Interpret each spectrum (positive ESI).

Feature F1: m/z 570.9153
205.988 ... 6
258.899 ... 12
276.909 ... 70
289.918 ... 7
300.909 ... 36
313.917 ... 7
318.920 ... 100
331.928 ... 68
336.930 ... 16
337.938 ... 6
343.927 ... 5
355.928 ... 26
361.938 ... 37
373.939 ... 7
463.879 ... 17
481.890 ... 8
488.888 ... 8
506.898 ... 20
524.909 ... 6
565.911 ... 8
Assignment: Likely inorganic or metal-containing ion. RT = 44.0 min

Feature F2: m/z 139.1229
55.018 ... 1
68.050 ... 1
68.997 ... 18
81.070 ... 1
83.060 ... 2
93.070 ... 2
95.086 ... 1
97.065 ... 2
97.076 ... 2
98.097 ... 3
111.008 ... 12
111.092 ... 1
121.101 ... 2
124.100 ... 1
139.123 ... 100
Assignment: Best ion formula, uncertain: C8H15N2+. RT = 44.0 min

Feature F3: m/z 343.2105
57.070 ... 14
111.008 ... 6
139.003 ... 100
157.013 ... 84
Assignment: Tentatively tributyl (Z)-prop-1-ene-1,2,3-tricarboxylate, CCCCOC(=O)C=C(CC(=O)OCCCC)C(=O)OCCCC or a related isomer (C18H30O6, [M+H]+). Likely class: Carboxylic acids and derivatives. RT = 43.9 min.
Assigned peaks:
- 57.070 C4H9+
- 111.008 C5H3O3+
- 157.013 C6H5O5+ (C12H26O lost)

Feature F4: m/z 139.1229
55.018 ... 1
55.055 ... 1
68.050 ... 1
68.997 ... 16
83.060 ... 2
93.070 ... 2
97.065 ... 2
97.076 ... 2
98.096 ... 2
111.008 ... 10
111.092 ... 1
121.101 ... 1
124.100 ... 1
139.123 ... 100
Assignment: Best ion formula, uncertain: C8H15N2+. RT = 43.8 min

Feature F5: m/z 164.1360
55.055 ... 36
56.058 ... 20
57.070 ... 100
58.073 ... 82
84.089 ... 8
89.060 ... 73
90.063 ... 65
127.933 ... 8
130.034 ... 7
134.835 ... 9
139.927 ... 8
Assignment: Formula: undetermined. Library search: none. RT = 43.8 min

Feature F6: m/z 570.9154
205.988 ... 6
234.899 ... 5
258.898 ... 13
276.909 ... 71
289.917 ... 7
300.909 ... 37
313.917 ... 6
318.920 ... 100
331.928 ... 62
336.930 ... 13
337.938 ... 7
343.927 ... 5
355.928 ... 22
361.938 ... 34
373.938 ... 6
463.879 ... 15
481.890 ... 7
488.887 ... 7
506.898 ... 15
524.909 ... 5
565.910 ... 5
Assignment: Likely inorganic or metal-containing ion. RT = 43.9 min

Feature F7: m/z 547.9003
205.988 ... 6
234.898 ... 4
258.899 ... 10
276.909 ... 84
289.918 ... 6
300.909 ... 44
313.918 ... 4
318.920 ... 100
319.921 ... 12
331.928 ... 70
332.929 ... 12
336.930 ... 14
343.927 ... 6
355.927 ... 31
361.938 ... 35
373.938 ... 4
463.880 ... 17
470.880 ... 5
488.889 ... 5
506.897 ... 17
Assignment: Likely inorganic or metal-containing ion. RT = 43.9 min

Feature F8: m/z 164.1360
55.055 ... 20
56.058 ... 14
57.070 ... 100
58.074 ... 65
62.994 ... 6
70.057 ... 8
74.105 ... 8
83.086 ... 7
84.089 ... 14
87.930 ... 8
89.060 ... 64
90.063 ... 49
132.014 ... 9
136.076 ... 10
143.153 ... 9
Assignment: Formula: undetermined. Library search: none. RT = 43.9 min

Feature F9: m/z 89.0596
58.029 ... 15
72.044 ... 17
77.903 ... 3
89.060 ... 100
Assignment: Best ion formula, uncertain: C4H9O2+. RT = 44.0 min

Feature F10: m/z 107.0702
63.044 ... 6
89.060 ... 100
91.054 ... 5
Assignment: Likely Diethylene glycol, OCCOCCO (C4H10O3, [M+H]+). RT = 44.1 min.
Assigned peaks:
- 63.044 C2H7O2+ (C2H4O lost)
- 89.060 C4H9O2+ (H2O lost)
Possible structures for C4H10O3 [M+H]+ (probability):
- Diethylene glycol, OCCOCCO: 71%
- none of these: 29%

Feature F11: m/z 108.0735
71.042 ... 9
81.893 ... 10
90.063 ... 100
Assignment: Best ion formula, uncertain: C4H11O3+. What was isolated is the M+1 isotope of that ion. RT = 43.8 min

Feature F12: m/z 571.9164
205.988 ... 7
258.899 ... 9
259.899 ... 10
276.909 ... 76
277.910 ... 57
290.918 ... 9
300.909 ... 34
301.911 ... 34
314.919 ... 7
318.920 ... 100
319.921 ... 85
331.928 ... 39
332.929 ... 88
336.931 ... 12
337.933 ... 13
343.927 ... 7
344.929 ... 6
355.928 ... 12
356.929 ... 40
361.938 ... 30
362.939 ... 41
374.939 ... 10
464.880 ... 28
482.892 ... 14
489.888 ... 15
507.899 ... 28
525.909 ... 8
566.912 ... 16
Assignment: Likely inorganic or metal-containing ion. RT = 43.8 min

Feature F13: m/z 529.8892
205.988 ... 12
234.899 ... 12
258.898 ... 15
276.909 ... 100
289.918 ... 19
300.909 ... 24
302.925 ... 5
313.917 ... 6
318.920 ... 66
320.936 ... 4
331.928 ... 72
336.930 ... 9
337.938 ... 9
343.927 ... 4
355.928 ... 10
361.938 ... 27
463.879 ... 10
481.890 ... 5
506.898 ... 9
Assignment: Likely inorganic or metal-containing ion. RT = 43.9 min

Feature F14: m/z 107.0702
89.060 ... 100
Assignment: Ion C4H11O3+, likely [M+H]+ of C4H10O3; structure open. RT = 43.9 min.
Assigned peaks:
- 89.060 C4H9O2+ (H2O lost)
Possible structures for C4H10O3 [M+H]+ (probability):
- Diethylene glycol, OCCOCCO: 30%
- 1,2,4-Butanetriol, OCCC(O)CO: 22%
- 3-methoxypropane-1,2-diol, COCC(O)CO: 10%
- 1-Deoxy-threitol, CC(O)C(O)CO: 8%
- none of these: 30%

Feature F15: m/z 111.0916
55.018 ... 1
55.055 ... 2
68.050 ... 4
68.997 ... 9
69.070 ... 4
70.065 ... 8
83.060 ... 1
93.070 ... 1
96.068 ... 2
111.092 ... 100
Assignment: Ion formula C6H11N2+; adduct and structure open. RT = 44.0 min.
Assigned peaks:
- 55.055 C4H7+ (C2H4N2 lost)
- 68.050 C4H6N+ (C2H5N lost)
- 69.070 C5H9+ (CH2N2 lost)
- 70.065 C4H8N+ (C2H3N lost)
- 83.060 C4H7N2+ (C2H4 lost)
- 111.092 C6H11N2+ precursor

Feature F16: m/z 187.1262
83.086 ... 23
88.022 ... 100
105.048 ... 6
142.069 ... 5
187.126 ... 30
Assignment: Likely 3-cyclohexyl-1,1-dimethylthiourea, CN(C)C(=S)NC1CCCCC1 (C9H18N2S, [M+H]+). RT = 43.8 min.
Assigned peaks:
- 83.086 C6H11+ (*C1CCCCC1)
- 88.022 C3H6NS+ (C6H13N lost)
- 105.048 C3H9N2S+ (C6H10 lost)
- 142.069 C7H12NS+ (C2H7N lost)
- 187.126 C9H19N2S+ precursor
Possible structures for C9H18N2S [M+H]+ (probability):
- 3-cyclohexyl-1,1-dimethylthiourea, CN(C)C(=S)NC1CCCCC1: 75%
- none of these: 25%

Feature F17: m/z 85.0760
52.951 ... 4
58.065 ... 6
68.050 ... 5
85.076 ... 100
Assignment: Ion C4H9N2+, likely [M+H]+ of C4H8N2; structure open. RT = 44.0 min.
Assigned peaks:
- 58.065 C3H8N+ (HCN lost)
- 68.050 C4H6N+ (NH3 lost)
- 85.076 C4H9N2+ precursor

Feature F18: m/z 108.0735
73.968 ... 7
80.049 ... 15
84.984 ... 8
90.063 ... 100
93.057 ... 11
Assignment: Best ion formula, uncertain: C4H11O3+. What was isolated is the M+1 isotope of that ion. RT = 44.0 min

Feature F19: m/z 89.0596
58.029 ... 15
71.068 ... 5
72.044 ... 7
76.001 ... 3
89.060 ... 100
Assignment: Best ion formula, uncertain: C4H9O2+. Possibly formed in the source. RT = 43.9 min

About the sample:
Organism or sample type: Mus musculus
Mass spectrometer: Thermo Exactive Plus Orbitrap
Run details: genotype: wild type; method: HILIC, positive mode; material: bone marrow-derived macrophages; time: 9 h; treatment: medium control (no LPS, complete medium); chromatography: HILIC; XBridge BEH Amide (150 x 2.1mm, 2.5um)
Data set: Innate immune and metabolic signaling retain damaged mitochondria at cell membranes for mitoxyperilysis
